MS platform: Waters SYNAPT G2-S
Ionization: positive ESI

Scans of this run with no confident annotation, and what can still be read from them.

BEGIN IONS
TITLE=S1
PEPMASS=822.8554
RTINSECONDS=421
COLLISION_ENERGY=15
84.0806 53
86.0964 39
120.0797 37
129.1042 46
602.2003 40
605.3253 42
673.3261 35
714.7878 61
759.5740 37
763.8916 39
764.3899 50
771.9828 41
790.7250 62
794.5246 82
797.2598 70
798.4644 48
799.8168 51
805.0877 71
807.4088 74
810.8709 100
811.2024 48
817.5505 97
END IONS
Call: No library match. No formula scored well. The spectrum may be mixed.

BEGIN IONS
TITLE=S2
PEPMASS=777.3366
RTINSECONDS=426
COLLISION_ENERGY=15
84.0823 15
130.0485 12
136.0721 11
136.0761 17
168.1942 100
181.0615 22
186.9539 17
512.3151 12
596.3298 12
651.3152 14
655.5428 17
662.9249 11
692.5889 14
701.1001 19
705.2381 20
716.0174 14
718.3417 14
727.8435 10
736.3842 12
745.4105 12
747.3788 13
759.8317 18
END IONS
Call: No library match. No formula scored well. The spectrum may be mixed.

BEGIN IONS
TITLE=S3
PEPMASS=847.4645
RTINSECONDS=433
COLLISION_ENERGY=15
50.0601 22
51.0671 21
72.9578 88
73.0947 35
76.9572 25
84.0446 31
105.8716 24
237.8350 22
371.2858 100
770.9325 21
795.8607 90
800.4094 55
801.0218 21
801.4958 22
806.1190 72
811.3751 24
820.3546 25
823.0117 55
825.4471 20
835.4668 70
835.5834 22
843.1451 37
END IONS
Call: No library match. No formula scored well. The spectrum may be mixed.

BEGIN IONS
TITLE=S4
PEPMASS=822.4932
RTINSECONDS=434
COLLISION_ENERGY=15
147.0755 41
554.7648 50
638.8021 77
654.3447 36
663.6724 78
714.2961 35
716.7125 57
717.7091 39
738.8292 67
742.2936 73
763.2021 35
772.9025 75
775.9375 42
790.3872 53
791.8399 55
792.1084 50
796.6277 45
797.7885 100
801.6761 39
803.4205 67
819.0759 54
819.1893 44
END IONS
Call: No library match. No formula scored well. The spectrum may be mixed.

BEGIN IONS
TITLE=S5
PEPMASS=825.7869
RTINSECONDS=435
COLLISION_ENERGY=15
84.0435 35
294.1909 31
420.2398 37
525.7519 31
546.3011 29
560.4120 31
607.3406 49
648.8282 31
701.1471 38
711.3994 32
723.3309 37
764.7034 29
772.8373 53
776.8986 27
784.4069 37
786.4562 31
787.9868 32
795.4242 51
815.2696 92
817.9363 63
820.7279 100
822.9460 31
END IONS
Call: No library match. No formula scored well. The spectrum may be mixed.

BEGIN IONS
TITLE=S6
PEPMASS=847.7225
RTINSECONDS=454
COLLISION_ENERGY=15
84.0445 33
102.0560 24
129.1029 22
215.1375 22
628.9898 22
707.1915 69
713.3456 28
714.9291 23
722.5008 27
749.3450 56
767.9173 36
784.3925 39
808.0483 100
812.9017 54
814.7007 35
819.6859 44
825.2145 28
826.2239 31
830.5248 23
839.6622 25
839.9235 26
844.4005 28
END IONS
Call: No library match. No formula scored well. The spectrum may be mixed.

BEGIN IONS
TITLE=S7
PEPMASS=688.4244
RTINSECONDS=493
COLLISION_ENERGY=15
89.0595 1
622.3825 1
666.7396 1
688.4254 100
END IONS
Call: Likely multiply charged ion. Another ion of the same compound would help confirm this. Estimated probability 0.90. The spectrum may be mixed.

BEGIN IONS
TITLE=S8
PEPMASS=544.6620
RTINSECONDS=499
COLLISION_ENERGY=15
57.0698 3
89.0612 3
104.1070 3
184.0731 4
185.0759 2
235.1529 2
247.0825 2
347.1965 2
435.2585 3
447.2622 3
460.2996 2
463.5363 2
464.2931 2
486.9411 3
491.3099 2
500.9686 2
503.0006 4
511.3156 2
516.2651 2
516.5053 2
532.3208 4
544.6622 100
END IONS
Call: Likely multiply charged ion. Another ion of the same compound would help confirm this. Estimated probability 0.90. The spectrum may be mixed.

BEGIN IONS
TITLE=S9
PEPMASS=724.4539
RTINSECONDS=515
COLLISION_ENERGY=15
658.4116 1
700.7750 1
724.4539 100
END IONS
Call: Likely multiply charged ion. Another ion of the same compound would help confirm this. Estimated probability 0.90. The spectrum may be mixed.

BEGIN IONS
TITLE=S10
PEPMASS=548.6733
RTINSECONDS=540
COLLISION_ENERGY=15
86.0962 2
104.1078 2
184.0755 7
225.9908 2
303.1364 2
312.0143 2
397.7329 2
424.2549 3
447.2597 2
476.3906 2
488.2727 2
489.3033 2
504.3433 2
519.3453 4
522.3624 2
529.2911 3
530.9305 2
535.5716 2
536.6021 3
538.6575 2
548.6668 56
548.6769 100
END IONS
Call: Likely multiply charged ion. Another ion of the same compound would help confirm this. Estimated probability 0.90. The spectrum may be mixed.

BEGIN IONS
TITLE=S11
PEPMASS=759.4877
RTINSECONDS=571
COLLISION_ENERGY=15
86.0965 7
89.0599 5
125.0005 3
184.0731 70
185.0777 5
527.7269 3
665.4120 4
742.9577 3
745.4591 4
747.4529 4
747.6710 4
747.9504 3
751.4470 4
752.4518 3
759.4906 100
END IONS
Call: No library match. No formula scored well. The spectrum may be mixed.

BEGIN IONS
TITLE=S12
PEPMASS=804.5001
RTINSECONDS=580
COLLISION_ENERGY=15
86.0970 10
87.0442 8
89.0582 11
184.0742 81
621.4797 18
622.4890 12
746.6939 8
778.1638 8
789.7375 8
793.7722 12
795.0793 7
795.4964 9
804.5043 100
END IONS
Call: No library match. No formula scored well. The spectrum may be mixed.

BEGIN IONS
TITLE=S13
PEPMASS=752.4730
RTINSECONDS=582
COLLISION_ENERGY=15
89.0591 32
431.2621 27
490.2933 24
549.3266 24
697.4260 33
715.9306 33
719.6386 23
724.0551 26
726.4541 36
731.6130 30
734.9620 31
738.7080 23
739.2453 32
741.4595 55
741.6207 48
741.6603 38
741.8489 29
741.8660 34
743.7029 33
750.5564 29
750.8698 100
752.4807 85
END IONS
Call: Likely multiply charged ion. Another ion of the same compound would help confirm this. Estimated probability 0.90. The spectrum may be mixed.

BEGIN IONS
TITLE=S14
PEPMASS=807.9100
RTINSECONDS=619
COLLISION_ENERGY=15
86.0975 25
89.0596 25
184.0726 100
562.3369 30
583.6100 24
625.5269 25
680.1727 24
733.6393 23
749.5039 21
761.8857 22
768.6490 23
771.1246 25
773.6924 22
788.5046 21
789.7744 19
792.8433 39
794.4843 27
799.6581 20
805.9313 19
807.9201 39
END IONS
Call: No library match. No formula scored well. The spectrum may be mixed.

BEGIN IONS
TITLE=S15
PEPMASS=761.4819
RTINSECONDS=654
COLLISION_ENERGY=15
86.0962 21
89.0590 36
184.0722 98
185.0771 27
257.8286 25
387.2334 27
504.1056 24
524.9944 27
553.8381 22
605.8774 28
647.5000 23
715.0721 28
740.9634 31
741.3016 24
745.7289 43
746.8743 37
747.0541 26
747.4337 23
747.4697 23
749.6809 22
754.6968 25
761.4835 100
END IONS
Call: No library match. No formula scored well. The spectrum may be mixed.

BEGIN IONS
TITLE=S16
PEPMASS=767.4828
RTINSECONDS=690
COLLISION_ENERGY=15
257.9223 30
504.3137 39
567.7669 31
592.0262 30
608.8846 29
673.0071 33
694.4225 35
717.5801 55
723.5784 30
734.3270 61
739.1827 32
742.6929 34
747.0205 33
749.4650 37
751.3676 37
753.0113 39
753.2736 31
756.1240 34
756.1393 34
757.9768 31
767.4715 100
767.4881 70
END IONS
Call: Ion formula probably C42H72O10P+. Another ion of the same compound would help confirm this. The spectrum may be mixed.

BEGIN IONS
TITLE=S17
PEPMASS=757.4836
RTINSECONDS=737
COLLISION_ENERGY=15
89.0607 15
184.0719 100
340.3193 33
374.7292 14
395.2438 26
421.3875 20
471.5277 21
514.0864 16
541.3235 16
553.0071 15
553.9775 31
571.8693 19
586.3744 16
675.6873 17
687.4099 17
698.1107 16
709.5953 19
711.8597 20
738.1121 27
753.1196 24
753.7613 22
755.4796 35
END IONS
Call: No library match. No formula scored well. The spectrum may be mixed.

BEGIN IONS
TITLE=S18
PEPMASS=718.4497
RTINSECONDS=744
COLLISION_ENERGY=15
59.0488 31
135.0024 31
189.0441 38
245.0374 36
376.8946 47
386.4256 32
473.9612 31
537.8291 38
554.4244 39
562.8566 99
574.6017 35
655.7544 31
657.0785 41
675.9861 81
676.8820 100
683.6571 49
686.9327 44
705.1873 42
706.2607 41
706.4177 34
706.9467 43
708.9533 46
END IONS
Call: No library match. No formula scored well. The spectrum may be mixed.

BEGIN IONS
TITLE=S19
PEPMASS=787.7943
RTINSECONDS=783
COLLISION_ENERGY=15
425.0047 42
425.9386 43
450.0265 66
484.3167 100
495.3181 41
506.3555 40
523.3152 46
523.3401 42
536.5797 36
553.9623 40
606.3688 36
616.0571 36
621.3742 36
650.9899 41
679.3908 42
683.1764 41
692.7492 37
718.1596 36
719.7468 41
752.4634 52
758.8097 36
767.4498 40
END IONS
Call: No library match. No formula scored well. The spectrum may be mixed.

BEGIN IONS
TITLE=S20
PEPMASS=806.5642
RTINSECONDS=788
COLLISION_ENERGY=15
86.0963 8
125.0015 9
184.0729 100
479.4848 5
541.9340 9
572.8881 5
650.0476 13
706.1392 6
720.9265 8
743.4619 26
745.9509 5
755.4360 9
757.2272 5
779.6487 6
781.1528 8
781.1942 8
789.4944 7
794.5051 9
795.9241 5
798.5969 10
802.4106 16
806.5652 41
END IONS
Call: Probably PC 38:6, C46H80NO8P, as [M+H]+. Estimated probability 0.76. The spectrum may be mixed.
Peak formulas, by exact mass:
86.0963 C5H12N+
184.0729 C5H15NO4P+
479.4848 C32H63O2+
806.5652 C46H81NO8P+ precursor
